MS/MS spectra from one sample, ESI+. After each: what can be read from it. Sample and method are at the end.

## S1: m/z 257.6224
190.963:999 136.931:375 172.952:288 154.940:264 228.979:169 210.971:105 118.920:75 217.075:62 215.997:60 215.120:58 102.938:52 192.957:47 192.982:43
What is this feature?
Likely inorganic or metal-containing ion. Confidence 0.80. Retention 5.0 min.

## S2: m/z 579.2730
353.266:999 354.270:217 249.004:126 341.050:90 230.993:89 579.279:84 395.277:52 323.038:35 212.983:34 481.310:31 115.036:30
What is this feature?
Probably SQMG 16:0, C25H48O11S, as [M+Na]+. Confidence 0.89. Retention 5.3 min.

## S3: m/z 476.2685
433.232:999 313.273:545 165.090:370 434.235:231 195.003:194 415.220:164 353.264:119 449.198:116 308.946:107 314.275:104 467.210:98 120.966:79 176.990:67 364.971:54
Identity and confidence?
Tentatively the lipid LPE 16:0 (C21H44NO7P, [M+Na]+). Confidence 0.57. Retention 5.6 min.
Fragment ions: m/z 313.273 C19H37O3+ (loss of C2H7NNaO4P); m/z 353.264 C19H38NaO4+ (loss of C2H6NO3P); m/z 415.220 C19H37NaO6P+ (loss of C2H7NO); m/z 433.232 C19H39NaO7P+ (loss of C2H5N)

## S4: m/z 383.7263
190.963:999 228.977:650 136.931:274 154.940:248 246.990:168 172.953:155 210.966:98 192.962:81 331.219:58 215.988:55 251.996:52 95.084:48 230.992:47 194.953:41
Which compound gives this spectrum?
Likely inorganic or metal-containing ion. Confidence 0.80. Retention 5.6 min.

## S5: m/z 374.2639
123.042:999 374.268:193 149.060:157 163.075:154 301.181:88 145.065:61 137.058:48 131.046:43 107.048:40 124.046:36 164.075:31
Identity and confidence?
Ion formula probably C23H36NO3+. Confidence 0.78. Retention 5.6 min.
Fragment ions: m/z 107.048 C7H7O+; m/z 123.042 C7H7O2+; m/z 137.058 C8H9O2+; m/z 145.065 C10H9O+; m/z 149.060 C9H9O2+; m/z 163.075 C10H11O2+; m/z 301.181 C19H25O3+ (loss of C4H11N); m/z 374.268 C23H36NO3+ precursor

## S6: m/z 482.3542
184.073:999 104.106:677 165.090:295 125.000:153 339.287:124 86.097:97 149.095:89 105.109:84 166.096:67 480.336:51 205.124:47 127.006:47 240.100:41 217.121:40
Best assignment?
Probably LPC O-16:0, C24H52NO6P, as [M+H]+. Confidence 0.75. Retention 6.0 min.
Fragment ions: m/z 86.097 C5H12N+; m/z 104.106 C5H14NO+; m/z 125.000 C2H6O4P+; m/z 149.095 C10H13O+; m/z 165.090 C10H13O2+; m/z 184.073 C5H15NO4P+; m/z 205.124 C13H17O2+; m/z 217.121 C14H17O2+; m/z 339.287 C21H39O3+ (loss of C3H14NO3P)

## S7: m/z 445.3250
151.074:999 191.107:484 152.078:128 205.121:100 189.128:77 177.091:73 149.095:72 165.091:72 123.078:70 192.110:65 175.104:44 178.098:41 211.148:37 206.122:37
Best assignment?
Ion C28H45O4+, likely [M+H]+ of C28H44O4; structure open. Likely class: Prenol lipids. Confidence 0.86. Retention 6.2 min.
Fragment ions: m/z 149.095 C10H13O+; m/z 151.074 C9H11O2+; m/z 165.091 C10H13O2+; m/z 177.091 C11H13O2+; m/z 189.128 C13H17O+; m/z 191.107 C12H15O2+; m/z 205.121 C13H17O2+

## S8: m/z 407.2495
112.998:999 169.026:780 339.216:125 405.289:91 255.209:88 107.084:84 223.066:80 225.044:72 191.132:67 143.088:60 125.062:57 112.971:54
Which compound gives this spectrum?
Likely siloxane background ion. A better scan would help confirm this. Confidence 0.93. Retention 6.7 min.

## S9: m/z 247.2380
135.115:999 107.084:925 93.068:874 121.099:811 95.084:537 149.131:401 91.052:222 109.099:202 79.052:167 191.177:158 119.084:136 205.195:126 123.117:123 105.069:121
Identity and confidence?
Ion formula probably C16H32Na+. Confidence 0.82. Retention 7.1 min.

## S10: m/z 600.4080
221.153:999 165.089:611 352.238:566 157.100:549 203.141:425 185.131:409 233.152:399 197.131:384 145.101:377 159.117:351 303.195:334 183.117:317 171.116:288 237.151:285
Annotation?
Tentatively the lipid LPC 24:4 (C32H58NO7P, [M+H]+). A better scan would help confirm this. Confidence 0.56. Retention 8.8 min.
Fragment ions: m/z 145.101 C11H13+; m/z 157.100 C12H13+; m/z 159.117 C12H15+; m/z 165.089 C10H13O2+; m/z 171.116 C13H15+; m/z 183.117 C14H15+; m/z 185.131 C14H17+; m/z 203.141 C14H19O+; m/z 221.153 C14H21O2+; m/z 233.152 C15H21O2+; m/z 303.195 C19H27O3+

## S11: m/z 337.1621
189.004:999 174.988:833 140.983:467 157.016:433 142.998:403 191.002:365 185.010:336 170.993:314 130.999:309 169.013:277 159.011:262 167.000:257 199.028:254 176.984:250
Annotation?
Likely metal adduct ion. Confidence 0.71. Retention 9.2 min.

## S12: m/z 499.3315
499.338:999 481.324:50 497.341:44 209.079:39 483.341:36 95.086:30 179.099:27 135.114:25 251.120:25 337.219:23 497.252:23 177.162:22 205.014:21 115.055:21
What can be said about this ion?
Ion formula probably C24H50O8P+. The selected precursor is its M+2 isotope peak. Retention 9.2 min.

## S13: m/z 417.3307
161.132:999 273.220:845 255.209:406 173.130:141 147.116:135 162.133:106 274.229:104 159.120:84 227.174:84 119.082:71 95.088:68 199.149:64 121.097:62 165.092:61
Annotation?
Tentatively Tigogenin, CC1CCC2(OC1)OC1CC3C4CCC5CC(O)CCC5(C)C4CCC3(C)C1C2C (C27H44O3, [M+H]+). Confidence 0.56. Retention 9.7 min.
Fragment ions: m/z 147.116 C11H15+; m/z 161.132 C12H17+; m/z 165.092 C10H13O2+; m/z 199.149 C15H19+; m/z 255.209 C19H27+ (loss of C8H18O3); m/z 273.220 C19H29O+ (loss of C8H16O2)
Possible structures for C27H44O3 [M+H]+ (probability): Tigogenin, CC1CCC2(OC1)OC1CC3C4CCC5CC(O)CCC5(C)C4CCC3(C)C1C2C (56%); CC1CCC2(OC1)OC1CC3C4CCC5CCC(O)CC5(C)C4CCC3(C)C1C2C (10%); not listed (34%)

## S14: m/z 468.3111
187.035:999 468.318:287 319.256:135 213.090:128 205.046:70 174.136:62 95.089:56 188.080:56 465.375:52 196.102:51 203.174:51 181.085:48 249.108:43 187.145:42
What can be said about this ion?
Tentatively the lipid FA 18:1 amide of tyrosine (C27H43NO4, [M+Na]+). This ion alone may not settle the call. Confidence 0.57. Retention 10.0 min.
Fragment ions: m/z 187.035 C9H8NaO3+; m/z 205.046 C9H10NaO4+; m/z 249.108 C12H18NaO4+

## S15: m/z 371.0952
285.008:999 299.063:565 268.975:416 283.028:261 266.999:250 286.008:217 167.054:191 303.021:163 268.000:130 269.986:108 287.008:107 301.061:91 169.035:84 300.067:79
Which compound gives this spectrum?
Likely siloxane background ion. Confidence 0.95. Retention 10.0 min.

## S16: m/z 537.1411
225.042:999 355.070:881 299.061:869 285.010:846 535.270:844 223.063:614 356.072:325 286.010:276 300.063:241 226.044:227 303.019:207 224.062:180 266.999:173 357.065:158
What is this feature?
Likely siloxane background ion. Confidence 0.95. Retention 10.1 min.

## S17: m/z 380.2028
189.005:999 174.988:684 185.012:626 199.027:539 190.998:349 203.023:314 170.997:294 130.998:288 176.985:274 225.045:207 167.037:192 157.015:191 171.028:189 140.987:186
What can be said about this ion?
Likely metal adduct ion. Confidence 0.68. Retention 10.2 min.

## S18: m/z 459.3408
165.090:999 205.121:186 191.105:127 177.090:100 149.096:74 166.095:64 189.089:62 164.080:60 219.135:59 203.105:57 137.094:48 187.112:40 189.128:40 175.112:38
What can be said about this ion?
Ion C29H47O4+, likely [M+H]+ of C29H46O4; structure open. Confidence 0.87. Retention 10.5 min.
Fragment ions: m/z 149.096 C10H13O+; m/z 165.090 C10H13O2+; m/z 177.090 C11H13O2+; m/z 189.089 C12H13O2+; m/z 191.105 C12H15O2+; m/z 203.105 C13H15O2+; m/z 205.121 C13H17O2+
Possible structures for C29H46O4 [M+H]+ (probability): CC(=CCCC(C)CCCC(C)CCCC1(C)CCc2c(C)c(O)c(C)c(C)c2O1)C(=O)O (in silico) (13%); Cc1c(C)c2c(c(C=O)c1O)CCC(C)(C(=O)CCC(C)CCCC(C)CCCC(C)C)O2 (10%); not listed (77%)

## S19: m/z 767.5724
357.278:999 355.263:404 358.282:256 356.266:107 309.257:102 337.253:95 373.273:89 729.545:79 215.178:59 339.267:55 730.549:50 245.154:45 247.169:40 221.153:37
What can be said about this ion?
Ion C48H79O7+, likely [M+H]+ of C48H78O7; structure open. Confidence 0.75. Retention 10.6 min.
Fragment ions: m/z 215.178 C16H23+; m/z 245.154 C16H21O2+; m/z 309.257 C23H33+; m/z 337.253 C24H33O+; m/z 339.267 C24H35O+; m/z 355.263 C24H35O2+; m/z 357.278 C24H37O2+; m/z 373.273 C24H37O3+
Possible structures for C48H78O7 [M+H]+ (probability): CC(CCC(=O)OC1CCC2(C)C(CCC3C2CC(O)C2(C)C(C(C)CCC(=O)O)CCC32)C1)C1CCC2C3CCC4CC(O)CCC4(C)C3CC(O)C12C (11%); CC(CCC(=O)OC1CCC2(C)C(C1)CC(O)C1C2CCC2(C)C(C(C)CCC(=O)O)CCC12)C1CCC2C3C(O)CC4CC(O)CCC4(C)C3CCC12C (5%); not listed (84%)

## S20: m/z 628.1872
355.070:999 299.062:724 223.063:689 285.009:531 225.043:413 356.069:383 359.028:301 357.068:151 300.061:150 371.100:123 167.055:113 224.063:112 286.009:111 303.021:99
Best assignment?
Likely siloxane background ion. Confidence 0.95. Retention 11.4 min.

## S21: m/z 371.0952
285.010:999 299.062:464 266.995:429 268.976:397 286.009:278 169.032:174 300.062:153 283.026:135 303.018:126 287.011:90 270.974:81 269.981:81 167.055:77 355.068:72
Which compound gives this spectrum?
Likely siloxane background ion. Confidence 0.95. Retention 11.4 min.

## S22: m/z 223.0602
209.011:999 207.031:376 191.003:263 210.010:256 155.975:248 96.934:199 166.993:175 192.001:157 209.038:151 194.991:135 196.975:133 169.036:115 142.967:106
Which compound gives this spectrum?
Ion formula probably C11H11O5+. Possibly formed in the source. Much of the strong signal is not assigned to this ion. Retention 11.5 min.

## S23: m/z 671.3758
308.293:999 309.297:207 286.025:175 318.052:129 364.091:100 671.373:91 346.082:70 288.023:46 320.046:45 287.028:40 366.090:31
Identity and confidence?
Ion formula probably C38H56ClN2O6+. Confidence 0.57. Retention 12.0 min.
Fragment ions: m/z 308.293 C20H38NO+
Possible structures for C38H55ClN2O6 [M+H]+ (probability): CCCCCCCCC=CCCCCCCCC(=O)NCCOCc1nc(C)c(C(=O)OC)c(-c2ccccc2Cl)c1C(=O)OCC (in silico) (21%); not listed (79%)

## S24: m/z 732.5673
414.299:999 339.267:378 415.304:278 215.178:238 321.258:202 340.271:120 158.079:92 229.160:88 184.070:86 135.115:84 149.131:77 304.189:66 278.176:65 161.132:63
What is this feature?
Ion C44H78NO7+, likely [M+H]+ of C44H77NO7; structure open. Confidence 0.86. Retention 12.0 min.
Fragment ions: m/z 135.115 C10H15+; m/z 149.131 C11H17+; m/z 161.132 C12H17+; m/z 215.178 C16H23+; m/z 229.160 C16H21O+; m/z 278.176 C16H24NO3+; m/z 304.189 C18H26NO3+; m/z 321.258 C24H33+; m/z 339.267 C24H35O+; m/z 414.299 C26H40NO3+
Possible structures for C44H77NO7 [M+H]+ (probability): CCCCCCC(O)CCCCCCCCCCC(=O)OC1CCC2(C)C(CCC3C2CC(O)C2(C)C(C(C)CCC(=O)NCC(=O)O)CCC32)C1 (in silico) (16%); not listed (84%)

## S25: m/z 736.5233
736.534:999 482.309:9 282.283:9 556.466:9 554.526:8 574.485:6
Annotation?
Ion formula probably C42H75NO7P+. A better scan would help confirm this. Confidence 0.65. Retention 12.3 min.
Fragment ions: m/z 554.526 C38H68NO+ (loss of C4H7O6P); m/z 574.485 C36H64NO4+ (loss of C6H11O3P); m/z 736.534 C42H75NO7P+ precursor

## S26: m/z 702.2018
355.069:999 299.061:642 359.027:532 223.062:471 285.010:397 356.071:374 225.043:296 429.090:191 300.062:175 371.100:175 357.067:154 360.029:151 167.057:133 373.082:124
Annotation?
Likely siloxane background ion. Confidence 0.95. Retention 12.6 min.

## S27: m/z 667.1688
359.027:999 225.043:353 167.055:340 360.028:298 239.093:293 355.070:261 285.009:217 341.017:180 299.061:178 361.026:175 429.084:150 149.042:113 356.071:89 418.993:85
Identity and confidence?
Likely siloxane background ion. Confidence 0.95. Retention 12.6 min.

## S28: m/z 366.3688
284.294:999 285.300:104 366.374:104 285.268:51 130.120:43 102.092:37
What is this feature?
Tentatively N-cyclohexyloctadecanamide, CCCCCCCCCCCCCCCCCC(=O)NC1CCCCC1 or a related isomer (C24H47NO, [M+H]+). Confidence 0.52. Retention 12.9 min.
Fragment ions: m/z 284.294 C18H38NO+ (loss of C6H10); m/z 366.374 C24H48NO+ precursor
Possible structures for C24H47NO [M+H]+ (probability): N-cyclohexyloctadecanamide, CCCCCCCCCCCCCCCCCC(=O)NC1CCCCC1 (49%); not listed (51%)

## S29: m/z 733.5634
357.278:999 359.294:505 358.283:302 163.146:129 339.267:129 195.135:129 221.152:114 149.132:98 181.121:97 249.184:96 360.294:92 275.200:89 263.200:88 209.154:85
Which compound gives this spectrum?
Ion formula probably C40H78NO10+. The selected precursor is its M+1 isotope peak. Confidence 0.51. Retention 13.3 min.

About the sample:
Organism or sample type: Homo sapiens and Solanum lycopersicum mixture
MS platform: maXis
Material: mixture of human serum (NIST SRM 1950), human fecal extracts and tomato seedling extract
Extract: 70/30 methanol/water, SPE Oasis HLB
Serum percent: 0
Dataset: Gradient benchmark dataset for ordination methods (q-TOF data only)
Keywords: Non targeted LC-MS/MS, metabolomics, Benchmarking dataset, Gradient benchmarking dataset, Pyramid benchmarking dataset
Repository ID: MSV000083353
